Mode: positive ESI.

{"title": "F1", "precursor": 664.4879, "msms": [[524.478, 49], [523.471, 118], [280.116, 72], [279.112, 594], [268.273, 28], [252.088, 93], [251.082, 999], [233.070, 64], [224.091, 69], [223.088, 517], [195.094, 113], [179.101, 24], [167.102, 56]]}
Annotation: Tentative composition C35H71NO8P+. This scan alone may not settle the call. Estimated probability 0.65. RT 6.9 min.
Peak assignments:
- m/z 523.471 C33H63O4+
- m/z 251.082 C13H16O3P+

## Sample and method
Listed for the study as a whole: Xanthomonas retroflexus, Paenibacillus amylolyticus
Mass spectrometer: microTOF LC
This injection: extract: pooled methanol, butanol and ethyl acetate; medium: 50% tryptic soy agar; time: 48 h
Dataset: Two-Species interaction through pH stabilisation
